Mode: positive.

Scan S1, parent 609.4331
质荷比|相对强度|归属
183.1507|0.43|
184.0748|0.03|
184.1524|0.04|
197.1278|0.06|
201.1585|0.21|
202.1602|0.03|
211.1439|1.00|C11H19N2O2+
212.1492|0.08|
215.1798|0.02|
279.2073|0.02|
296.1974|0.03|
310.2104|0.05|
323.2440|0.04|
324.2279|0.80|C17H30N3O3+
325.2322|0.21|
326.2329|0.02|
409.2805|0.25|C21H37N4O4+
410.2803|0.09|
What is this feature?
C31H57N6O6+; most likely C31H56N6O6 as [M+H]+. No structure assigned. It comes off at 349 s.
Chance of each structure for C31H56N6O6 [M+H]+: CCC(C)C(NC(=O)C1CCCN1)C(=O)NC(CC(C)C)C(=O)NC(C)(C)C(=O)N1CCCC1C(=O)NC(CO)C(C)C: 0.13 | something else: 0.87

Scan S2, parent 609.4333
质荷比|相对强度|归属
104.1085|0.02|
169.1332|0.03|
183.1497|0.46|C10H19N2O+
184.1527|0.04|
197.1282|0.09|C10H17N2O2+
201.1606|0.25|C10H21N2O2+
202.1638|0.03|
211.1441|1.00|C11H19N2O2+
212.1473|0.13|
213.1514|0.02|
215.1770|0.03|
310.2104|0.10|
323.2413|0.03|
324.2270|0.88|
325.2308|0.17|
395.2682|0.02|
409.2788|0.28|C16H37N6O6+
410.2823|0.08|
Identity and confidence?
C31H57N6O6+; most likely C31H56N6O6 as [M+H]+. No structure assigned. It comes off at 351 s.
Chance of each structure for C31H56N6O6 [M+H]+: CCC(C)C(NC(=O)C1CCCN1)C(=O)NC(CC(C)C)C(=O)NC(C)(C)C(=O)N1CCCC1C(=O)NC(CO)C(C)C: 0.13 | something else: 0.87

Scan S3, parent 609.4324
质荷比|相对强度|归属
169.1339|0.04|
183.1492|0.50|C10H19N2O+
184.1534|0.06|
197.1291|0.12|C10H17N2O2+
201.1602|0.22|C10H21N2O2+
202.1625|0.02|
211.1446|1.00|C11H19N2O2+
212.1471|0.14|
215.1749|0.04|
310.2109|0.12|
323.2415|0.04|C12H31N6O4+
324.2269|0.81|
325.2316|0.18|
381.2886|0.02|
395.2647|0.03|
396.2691|0.02|
409.2791|0.20|C16H37N6O6+
410.2861|0.07|
What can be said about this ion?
C31H57N6O6+; most likely C31H56N6O6 as [M+H]+. No structure assigned. It comes off at 353 s.
Chance of each structure for C31H56N6O6 [M+H]+: CCC(C)C(NC(=O)C1CCCN1)C(=O)NC(CC(C)C)C(=O)NC(C)(C)C(=O)N1CCCC1C(=O)NC(CO)C(C)C: 0.13 | something else: 0.87

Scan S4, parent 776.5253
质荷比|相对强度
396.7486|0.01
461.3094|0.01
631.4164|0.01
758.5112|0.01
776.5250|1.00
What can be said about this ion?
Ion formula probably C38H71N7NaO8+. This ion alone may not settle the call. It comes off at 365 s.

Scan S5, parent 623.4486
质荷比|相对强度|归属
183.1495|0.41|C10H19N2O+
184.1529|0.05|
211.1441|0.90|C11H19N2O2+
212.1481|0.11|
215.1759|0.23|C11H23N2O2+
324.2279|1.00|C17H30N3O3+
325.2317|0.20|
393.9704|0.09|
409.2804|0.39|C21H37N4O4+
410.2840|0.10|
413.9759|0.06|
415.9745|0.06|
455.9875|0.09|
475.9940|0.10|
477.9908|0.15|
540.0067|0.38|
541.0085|0.06|
558.0165|0.14|
Which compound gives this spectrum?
[M+H]+ of C32H58N6O6; a weak lead is CCC(C)C(NC(=O)C1CCCN1)C(=O)NC(CC(C)C)C(=O)NC(C)(C)C(=O)N1CCCC1C(=O)NC(CO)CC(C)C or something close to it. It comes off at 372 s.
Chance of each structure for C32H58N6O6 [M+H]+: CCC(C)C(NC(=O)C1CCCN1)C(=O)NC(CC(C)C)C(=O)NC(C)(C)C(=O)N1CCCC1C(=O)NC(CO)CC(C)C: 0.20 | something else: 0.80

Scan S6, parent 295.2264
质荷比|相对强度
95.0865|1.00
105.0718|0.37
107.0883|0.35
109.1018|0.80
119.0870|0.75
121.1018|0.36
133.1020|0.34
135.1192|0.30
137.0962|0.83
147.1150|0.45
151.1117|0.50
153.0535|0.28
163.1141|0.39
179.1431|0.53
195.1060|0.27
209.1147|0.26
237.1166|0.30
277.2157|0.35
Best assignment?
The ion is C18H31O3+. It comes off at 372 s.

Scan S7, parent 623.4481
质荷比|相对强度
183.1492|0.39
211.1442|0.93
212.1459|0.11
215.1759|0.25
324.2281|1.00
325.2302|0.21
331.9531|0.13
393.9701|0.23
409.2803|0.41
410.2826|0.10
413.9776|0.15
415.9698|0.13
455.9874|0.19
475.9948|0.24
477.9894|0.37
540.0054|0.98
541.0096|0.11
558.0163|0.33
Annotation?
[M+H]+ of C32H58N6O6; a weak lead is CCC(C)C(NC(=O)C1CCCN1)C(=O)NC(CC(C)C)C(=O)NC(C)(C)C(=O)N1CCCC1C(=O)NC(CO)CC(C)C or something close to it. It comes off at 375 s.

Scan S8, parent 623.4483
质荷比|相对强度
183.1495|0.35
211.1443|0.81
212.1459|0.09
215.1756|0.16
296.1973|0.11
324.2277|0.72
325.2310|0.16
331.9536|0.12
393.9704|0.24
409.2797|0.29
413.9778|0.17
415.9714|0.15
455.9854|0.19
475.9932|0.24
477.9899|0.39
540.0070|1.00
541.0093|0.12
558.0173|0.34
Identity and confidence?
Ion formula probably C32H59N6O6+. It comes off at 383 s.

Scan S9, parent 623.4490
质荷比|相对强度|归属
183.1493|0.38|C10H19N2O+
211.1438|0.98|C11H19N2O2+
212.1468|0.10|
215.1747|0.24|
296.1958|0.21|
324.2265|1.00|
325.2302|0.22|
381.2487|0.09|C19H33N4O4+
393.9693|0.11|
409.2785|0.43|C16H37N6O6+
410.2828|0.09|
413.9759|0.07|
415.9715|0.08|
455.9866|0.10|
475.9923|0.13|
477.9889|0.19|
540.0055|0.54|
558.0160|0.17|
Identity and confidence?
[M+H]+ of C32H58N6O6; a weak lead is CCC(C)C(NC(=O)C1CCCN1)C(=O)NC(CC(C)C)C(=O)NC(C)(C)C(=O)N1CCCC1C(=O)NC(CO)CC(C)C or something close to it. It comes off at 387 s.
Chance of each structure for C32H58N6O6 [M+H]+: CCC(C)C(NC(=O)C1CCCN1)C(=O)NC(CC(C)C)C(=O)NC(C)(C)C(=O)N1CCCC1C(=O)NC(CO)CC(C)C: 0.20 | something else: 0.80

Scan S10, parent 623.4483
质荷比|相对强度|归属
183.1491|0.36|C10H19N2O+
211.1437|0.83|C11H19N2O2+
212.1468|0.10|
215.1750|0.22|C11H23N2O2+
296.1961|0.07|
323.2425|0.04|
324.2269|1.00|
325.2301|0.19|
393.9681|0.07|
409.2790|0.39|C16H37N6O6+
410.2824|0.11|
413.9751|0.04|
415.9720|0.04|
455.9855|0.06|
475.9924|0.06|
477.9889|0.12|
540.0049|0.29|
558.0142|0.10|
Which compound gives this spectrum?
[M+H]+ of C32H58N6O6; a weak lead is CCC(C)C(NC(=O)C1CCCN1)C(=O)NC(CC(C)C)C(=O)NC(C)(C)C(=O)N1CCCC1C(=O)NC(CO)CC(C)C or something close to it. It comes off at 388 s.
Chance of each structure for C32H58N6O6 [M+H]+: CCC(C)C(NC(=O)C1CCCN1)C(=O)NC(CC(C)C)C(=O)NC(C)(C)C(=O)N1CCCC1C(=O)NC(CO)CC(C)C: 0.20 | something else: 0.80

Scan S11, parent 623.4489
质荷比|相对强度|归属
183.1493|0.38|C10H19N2O+
211.1440|1.00|C11H19N2O2+
212.1475|0.11|
215.1755|0.20|C11H23N2O2+
296.1970|0.14|C15H26N3O3+
324.2272|0.91|
325.2304|0.19|
393.9693|0.14|
409.2796|0.29|
410.2823|0.09|
413.9774|0.10|
415.9714|0.07|
455.9868|0.10|
475.9925|0.13|
477.9895|0.25|
540.0057|0.56|
541.0078|0.07|
558.0169|0.20|
Which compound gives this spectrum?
[M+H]+ of C32H58N6O6; a weak lead is CCC(C)C(NC(=O)C1CCCN1)C(=O)NC(CC(C)C)C(=O)NC(C)(C)C(=O)N1CCCC1C(=O)NC(CO)CC(C)C or something close to it. It comes off at 389 s.
Chance of each structure for C32H58N6O6 [M+H]+: CCC(C)C(NC(=O)C1CCCN1)C(=O)NC(CC(C)C)C(=O)NC(C)(C)C(=O)N1CCCC1C(=O)NC(CO)CC(C)C: 0.20 | something else: 0.80

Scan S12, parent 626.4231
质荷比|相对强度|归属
183.1491|0.27|C10H19N2O+
211.1448|0.69|C11H19N2O2+
212.1466|0.09|
228.1712|0.04|C11H22N3O2+
229.1552|0.09|C11H21N2O3+
296.1969|1.00|C15H26N3O3+
297.1992|0.16|
299.1712|0.05|C13H23N4O4+
324.2300|0.06|
381.2487|0.39|
382.2529|0.08|
407.2298|0.04|
509.3065|0.05|C24H41N6O6+
541.0087|0.05|
622.0300|0.03|
623.0330|0.39|
624.0338|0.14|
626.4229|0.09|C30H56N7O7+ (precursor)
Best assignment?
Ion formula probably C30H56N7O7+. It comes off at 394 s.
Chance of each structure for C30H55N7O7 [M+H]+: CC(C)CC(CO)NC(=O)C(CCC(N)=O)NC(=O)C(C)(C)NC(=O)C(C)(C)NC(=O)C(CC(C)C)NC(=O)C1CCCN1 (in silico): 0.10 | something else: 0.90

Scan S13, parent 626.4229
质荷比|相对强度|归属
183.1495|0.30|C10H19N2O+
211.1434|0.70|
212.1497|0.11|
215.1740|0.07|
296.1965|0.56|C15H26N3O3+
297.1985|0.09|
324.2291|0.27|C17H30N3O3+
325.2292|0.09|C21H29N2O+
381.2482|0.19|
409.2808|0.12|C21H37N4O4+
410.2824|0.06|
509.3041|0.05|
541.0121|0.10|
542.0168|0.06|
622.0379|0.07|
623.0325|1.00|
624.0358|0.29|
626.4215|0.06|C30H56N7O7+ (precursor)
What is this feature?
Ion formula probably C30H56N7O7+. It comes off at 396 s.
Chance of each structure for C30H55N7O7 [M+H]+: CC(C)CC(CO)NC(=O)C(CCC(N)=O)NC(=O)C(C)(C)NC(=O)C(C)(C)NC(=O)C(CC(C)C)NC(=O)C1CCCN1 (in silico): 0.10 | something else: 0.90

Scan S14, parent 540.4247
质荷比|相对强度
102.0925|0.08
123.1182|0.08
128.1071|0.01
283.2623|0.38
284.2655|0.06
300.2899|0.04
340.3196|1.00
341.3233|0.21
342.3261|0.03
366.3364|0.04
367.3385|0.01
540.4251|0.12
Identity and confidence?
Ion formula probably C31H58NO6+. This scan alone may not settle the call. It comes off at 406 s.

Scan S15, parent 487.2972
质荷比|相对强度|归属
107.0895|0.02|
147.1194|0.03|
157.1010|0.06|C12H13+
173.0928|0.02|
175.1143|0.06|
187.1073|0.04|
263.0466|0.63|C13H12O4P+
264.0500|0.09|
265.0545|0.05|
281.0591|0.03|
319.1081|0.90|
320.1125|0.16|
321.1109|0.02|
375.1715|1.00|C21H28O4P+
376.1746|0.17|
377.1785|0.04|
393.1861|0.04|
431.2342|0.08|C25H36O4P+
What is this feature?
C29H44O4P+; most likely C29H43O4P as [M+H]+. No structure assigned. This scan alone may not settle the call. It comes off at 408 s.
Chance of each structure for C29H43O4P [M+H]+: CC(C)(C)c1cc2c(c(C(C)(C)C)c1)OP(=O)(O)Oc1c(cc(C(C)(C)C)cc1C(C)(C)C)C2: 0.17 | something else: 0.83

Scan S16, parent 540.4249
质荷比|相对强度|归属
102.0925|0.13|C5H12NO+
103.0952|0.01|
123.1179|0.18|C9H15+
124.1221|0.02|
128.1089|0.02|
283.2632|0.50|C18H35O2+
284.2646|0.08|
300.2879|0.03|
301.2959|0.01|
340.3203|1.00|C21H42NO2+
341.3217|0.26|
342.3242|0.02|
366.3376|0.05|C23H44NO2+
367.3416|0.01|
540.4252|0.09|C31H58NO6+ (precursor)
Identity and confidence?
C31H58NO6+; most likely C31H57NO6 as [M+H]+. No structure assigned. It comes off at 409 s.
Chance of each structure for C31H57NO6 [M+H]+: CCCCCCCCCCCCCCCC(=O)OCCN1C(C)(C)CC(OC(=O)CCC(=O)O)CC1(C)C (in silico): 0.23 | something else: 0.77

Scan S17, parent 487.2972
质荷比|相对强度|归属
107.0852|0.03|
145.1031|0.04|
157.1002|0.07|
172.0875|0.03|
173.0959|0.08|C12H13O+
173.1327|0.03|
175.1135|0.04|
187.1147|0.08|
191.1105|0.04|
263.0475|0.66|C13H12O4P+
264.0479|0.12|
281.0620|0.03|
319.1102|0.83|C17H20O4P+
320.1134|0.21|
375.1721|1.00|C21H28O4P+
376.1771|0.14|
377.1776|0.04|
431.2368|0.08|C25H36O4P+
What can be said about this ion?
[M+H]+ of C29H43O4P; best candidate, uncertain: CC(C)(C)c1cc2c(c(C(C)(C)C)c1)OP(=O)(O)Oc1c(cc(C(C)(C)C)cc1C(C)(C)C)C2. It comes off at 409 s.
Chance of each structure for C29H43O4P [M+H]+: CC(C)(C)c1cc2c(c(C(C)(C)C)c1)OP(=O)(O)Oc1c(cc(C(C)(C)C)cc1C(C)(C)C)C2: 0.56 | something else: 0.44

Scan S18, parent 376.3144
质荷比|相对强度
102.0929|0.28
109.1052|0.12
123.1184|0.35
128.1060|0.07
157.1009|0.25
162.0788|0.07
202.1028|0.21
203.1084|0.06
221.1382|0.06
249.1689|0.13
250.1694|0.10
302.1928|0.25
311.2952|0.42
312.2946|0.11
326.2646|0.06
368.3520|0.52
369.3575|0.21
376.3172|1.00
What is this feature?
Fragments with one fitting formula: 157.1009 C12H13+. It comes off at 413 s.

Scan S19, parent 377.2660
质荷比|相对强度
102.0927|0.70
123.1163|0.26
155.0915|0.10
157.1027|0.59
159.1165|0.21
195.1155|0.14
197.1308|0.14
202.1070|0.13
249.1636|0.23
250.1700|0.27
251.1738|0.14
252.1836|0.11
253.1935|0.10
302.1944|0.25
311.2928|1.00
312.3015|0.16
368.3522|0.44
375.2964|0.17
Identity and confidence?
The ion is C21H38NaO4+. This ion alone may not settle the call. Much of the strong signal is not assigned to this ion. It comes off at 417 s.

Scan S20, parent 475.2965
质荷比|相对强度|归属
147.1177|0.02|
175.0156|0.01|
251.0464|1.00|C12H12O4P+
252.0500|0.13|
253.0518|0.02|
269.0581|0.02|
307.1088|0.83|C16H20O4P+
308.1113|0.13|
309.1152|0.01|
325.1166|0.01|
363.1704|0.52|
364.1743|0.11|
365.1758|0.01|
419.2342|0.03|
Identity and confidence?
C28H44O4P+; most likely C28H43O4P as [M+H]+. No structure assigned. It comes off at 421 s.
Chance of each structure for C28H43O4P [M+H]+: bis(2,4-ditert-butylphenyl) hydrogen phosphate, CC(C)(C)c1ccc(OP(=O)(O)Oc2ccc(C(C)(C)C)cc2C(C)(C)C)c(C(C)(C)C)c1: 0.30 | bis(2,6-ditert-butylphenyl) hydrogen phosphate, CC(C)(C)c1cccc(C(C)(C)C)c1OP(=O)(O)Oc1c(C(C)(C)C)cccc1C(C)(C)C: 0.07 | CC(C)(C)CC(C)(C)c1ccc(OP(=O)(O)Oc2ccc(C(C)(C)CC(C)(C)C)cc2)cc1: 0.04 | bis(3,5-ditert-butylphenyl) hydrogen phosphate, CC(C)(C)c1cc(OP(=O)(O)Oc2cc(C(C)(C)C)cc(C(C)(C)C)c2)cc(C(C)(C)C)c1: 0.03 | something else: 0.56

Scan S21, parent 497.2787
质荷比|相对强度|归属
143.1169|0.01|
235.0532|0.01|
258.1363|0.01|
309.1183|0.01|
329.1365|0.01|
385.1522|0.03|
386.1497|0.01|
441.2157|0.32|C24H35NaO4P+
442.2232|0.07|C24H36NaO4P+•
443.2205|0.02|
444.2231|0.01|
453.3161|0.01|
459.2270|0.01|
463.2735|0.01|
482.2484|0.01|
494.5649|0.01|
495.3097|0.02|
497.2776|1.00|C28H43NaO4P+ (precursor)
Identity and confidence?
C28H43NaO4P+; most likely C28H43O4P as [M+Na]+. No structure assigned. This ion alone may not settle the call. It comes off at 421 s.

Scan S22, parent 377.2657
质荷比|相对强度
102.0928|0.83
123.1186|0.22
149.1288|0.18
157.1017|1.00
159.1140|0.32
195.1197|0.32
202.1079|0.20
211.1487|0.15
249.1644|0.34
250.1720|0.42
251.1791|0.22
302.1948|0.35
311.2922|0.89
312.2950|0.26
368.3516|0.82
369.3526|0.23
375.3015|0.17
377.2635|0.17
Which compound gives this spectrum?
Ion formula probably C21H38NaO4+. This ion alone may not settle the call. Much of the strong signal is not assigned to this ion. It comes off at 422 s.

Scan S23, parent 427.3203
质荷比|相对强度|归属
133.1010|0.38|C10H13+
145.1014|0.50|C11H13+
147.1186|0.60|
157.1021|0.34|C12H13+
173.0965|1.00|C12H13O+
185.1326|0.58|C14H17+
191.1061|0.69|C12H15O2+
197.1343|0.54|
199.1526|0.37|
202.1075|0.49|
213.1287|0.41|C15H17O+
237.1634|0.44|C18H21+
239.1813|0.39|
267.1737|1.00|C19H23O+
283.1677|0.33|
363.2724|0.52|
391.2969|0.37|
409.3080|0.34|
Which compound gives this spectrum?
The ion is C28H43O3+. This scan alone may not settle the call. It comes off at 425 s.
Chance of each structure for C28H42O3 [M+H]+: CC(C)C(C)C=CC(C)C1CC=C2C3=C(CCC21C)C1(C)CCC(O)CC12OC2C3O: 0.12 | 5,8-Epidioxyergosta-6,9(11),22-trien-3-ol, CC(C)C(C)C=CC(C)C1CCC2C34C=CC5(CC(O)CCC5(C)C3=CCC12C)OO4: 0.12 | something else: 0.76

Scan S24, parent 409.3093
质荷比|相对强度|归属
107.0875|0.15|
133.1022|0.15|C10H13+
143.0860|0.17|C11H11+
145.1029|0.26|
173.0956|0.42|C12H13O+
183.1159|0.14|
191.1069|0.14|C12H15O2+
199.1115|0.14|C14H15O+
199.1497|0.15|
227.1386|0.15|
237.1635|0.14|C18H21+
238.1685|0.14|
265.1589|0.14|C19H21O+
267.1754|0.27|C19H23O+
363.2669|1.00|C26H35O+
364.2712|0.25|
391.3004|0.22|C28H39O+
409.3085|0.30|C28H41O2+ (precursor)
Which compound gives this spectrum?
C28H41O2+; most likely C28H40O2 as [M+H]+. No structure assigned. This scan alone may not settle the call. It comes off at 425 s.
Chance of each structure for C28H40O2 [M+H]+: 25-hydroxyergosta-4,6,8(14),22-tetraen-3-one, CC(C=CC(C)C(C)(C)O)C1CCC2=C3C=CC4=CC(=O)CCC4(C)C3CCC21C: 0.40 | something else: 0.60

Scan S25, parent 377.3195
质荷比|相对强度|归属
107.0873|0.07|
135.1178|0.03|
142.0779|0.08|
149.1317|0.09|
157.1016|1.00|C12H13+
158.1055|0.10|
159.1169|0.56|C12H15+
160.1211|0.05|
171.1164|0.10|C13H15+
183.1170|0.04|
197.1315|0.06|
199.1477|0.04|
211.1474|0.06|C16H19+
237.1641|0.05|C18H21+
251.1777|0.06|
252.1884|0.04|
253.1933|0.07|
377.3187|0.63|C28H41+ (precursor)
What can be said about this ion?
Ion formula probably C28H41+. It comes off at 429 s.

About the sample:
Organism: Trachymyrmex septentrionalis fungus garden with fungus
Mass spectrometer: maXis
Run details: strain: JKS1884; material: fungus garden; method: C18 reverse phase, ESI positive, maXis Q-TOF; extract: dichloromethane-methanol 2:1
Project: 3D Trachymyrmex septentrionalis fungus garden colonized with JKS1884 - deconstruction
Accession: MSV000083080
